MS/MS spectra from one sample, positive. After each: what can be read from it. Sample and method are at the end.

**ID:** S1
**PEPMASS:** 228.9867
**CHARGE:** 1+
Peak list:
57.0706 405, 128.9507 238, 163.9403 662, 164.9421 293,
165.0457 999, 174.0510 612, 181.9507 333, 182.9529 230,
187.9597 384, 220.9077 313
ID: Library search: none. No formula scored well. Eluted at 218 s.

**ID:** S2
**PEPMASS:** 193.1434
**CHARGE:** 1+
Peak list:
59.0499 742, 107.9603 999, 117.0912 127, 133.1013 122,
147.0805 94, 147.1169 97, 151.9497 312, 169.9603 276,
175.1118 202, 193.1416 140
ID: Ion formula probably C9H21O4+. This spectrum alone may not be enough to confirm it. Eluted at 213 s.

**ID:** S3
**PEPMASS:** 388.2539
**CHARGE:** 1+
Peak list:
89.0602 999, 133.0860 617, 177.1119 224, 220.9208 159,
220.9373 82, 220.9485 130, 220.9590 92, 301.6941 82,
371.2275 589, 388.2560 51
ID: Likely Octaethylene glycol, OCCOCCOCCOCCOCCOCCOCCOCCO (C16H34O9, [M+NH4]+). Likely class: Organooxygen compounds. Eluted at 189 s.
Peaks:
89.0602: C4H9O2+ from *CCOCCO
133.0860: C6H13O3+ from *CCOCCOCCO
177.1119: C8H17O4+ from *CCOCCOCCOCCO
371.2275: C16H35O9+ (loss of NH3)
388.2560: precursor
Structure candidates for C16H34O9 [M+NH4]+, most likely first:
Octaethylene glycol, OCCOCCOCCOCCOCCOCCOCCOCCO: 0.89
none of these: 0.11

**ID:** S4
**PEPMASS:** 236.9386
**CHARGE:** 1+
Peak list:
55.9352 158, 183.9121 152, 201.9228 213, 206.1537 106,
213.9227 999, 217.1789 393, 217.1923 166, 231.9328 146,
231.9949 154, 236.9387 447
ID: Reads as inorganic or metal-containing ion. Eluted at 210 s.

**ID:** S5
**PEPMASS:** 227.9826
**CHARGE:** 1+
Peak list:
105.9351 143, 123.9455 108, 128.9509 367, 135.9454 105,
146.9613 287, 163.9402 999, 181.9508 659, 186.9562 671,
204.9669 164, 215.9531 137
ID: Reads as inorganic or metal-containing ion. Eluted at 213 s.

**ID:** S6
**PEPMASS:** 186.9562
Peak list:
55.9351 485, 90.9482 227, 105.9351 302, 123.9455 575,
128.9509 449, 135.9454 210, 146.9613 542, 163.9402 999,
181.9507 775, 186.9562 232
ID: Reads as inorganic or metal-containing ion. Eluted at 206 s.

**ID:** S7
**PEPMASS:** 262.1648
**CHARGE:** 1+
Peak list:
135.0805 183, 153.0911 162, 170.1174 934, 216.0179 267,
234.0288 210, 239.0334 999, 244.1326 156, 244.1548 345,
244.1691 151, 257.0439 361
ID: The ion is C12H24NO5+. Another ion of the same compound would help confirm this. Eluted at 217 s.

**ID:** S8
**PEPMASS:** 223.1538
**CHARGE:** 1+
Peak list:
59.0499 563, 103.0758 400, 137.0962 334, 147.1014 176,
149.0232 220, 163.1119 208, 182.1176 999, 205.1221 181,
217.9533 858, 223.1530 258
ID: C10H23O5+; most likely C10H22O5 as [M+H]+. No structure assigned. Eluted at 196 s.

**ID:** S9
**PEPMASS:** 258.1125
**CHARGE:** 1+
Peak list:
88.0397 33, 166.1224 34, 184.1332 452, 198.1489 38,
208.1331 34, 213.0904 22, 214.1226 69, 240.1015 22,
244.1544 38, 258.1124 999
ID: Ion formula probably C15H16NO3+. Another ion of the same compound would help confirm this. Eluted at 212 s.

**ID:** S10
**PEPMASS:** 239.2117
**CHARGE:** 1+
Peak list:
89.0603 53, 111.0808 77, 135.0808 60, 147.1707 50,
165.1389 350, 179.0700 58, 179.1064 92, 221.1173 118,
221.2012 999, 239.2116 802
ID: Ion formula probably C14H27N2O+. This spectrum alone may not be enough to confirm it. Eluted at 213 s.
Peaks:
111.0808: C7H11O+ (loss of C7H16N2)
165.1389: C10H17N2+ (loss of C4H10O)
221.2012: C14H25N2+ (loss of H2O)
239.2116: precursor

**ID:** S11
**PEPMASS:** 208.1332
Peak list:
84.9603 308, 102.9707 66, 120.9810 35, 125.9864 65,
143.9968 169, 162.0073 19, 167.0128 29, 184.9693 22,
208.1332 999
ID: Ion formula probably C12H18NO2+. Eluted at 201 s.

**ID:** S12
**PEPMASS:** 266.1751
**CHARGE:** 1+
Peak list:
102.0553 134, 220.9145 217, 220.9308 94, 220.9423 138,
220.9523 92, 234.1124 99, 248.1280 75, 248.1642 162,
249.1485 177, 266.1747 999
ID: Ion formula probably C15H24NO3+. Eluted at 215 s.

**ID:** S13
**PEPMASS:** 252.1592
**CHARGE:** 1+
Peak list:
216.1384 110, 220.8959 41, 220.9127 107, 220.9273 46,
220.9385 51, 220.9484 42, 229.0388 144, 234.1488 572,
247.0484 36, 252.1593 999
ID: C14H22NO3+; most likely C14H21NO3 as [M+H]+. No structure assigned. Eluted at 183 s.
Peaks:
216.1384: C14H18NO+ (loss of 2 H2O)
234.1488: C14H20NO2+ (loss of H2O)
252.1593: precursor

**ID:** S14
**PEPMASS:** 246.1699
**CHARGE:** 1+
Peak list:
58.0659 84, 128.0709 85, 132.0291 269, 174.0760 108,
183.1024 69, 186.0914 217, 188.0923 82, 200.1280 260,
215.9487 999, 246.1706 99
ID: Ion formula probably C12H24NO4+. Eluted at 188 s.

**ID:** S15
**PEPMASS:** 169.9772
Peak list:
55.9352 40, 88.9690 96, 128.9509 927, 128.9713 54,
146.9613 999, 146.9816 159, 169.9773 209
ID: Reads as inorganic or metal-containing ion. Eluted at 203 s.

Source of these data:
Species named by the depositors: Synechococcus and Environmental
Acquired on: Q-Exactive HF
Preparation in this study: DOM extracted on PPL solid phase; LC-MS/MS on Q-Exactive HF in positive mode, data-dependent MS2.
Study design: An interlaboratory comparison of dissolved organic matter (DOM) samples analysed by LC-MS/MS in one lab. Samples include environmental and Synechococcus-derived DOM extracts, with dilution or mixing series, plus blanks and a QC mix.
Method: Q-Exactive HF, positive mode, MS2
Study: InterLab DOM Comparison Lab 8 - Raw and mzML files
Keywords: InterLab DOM Samples
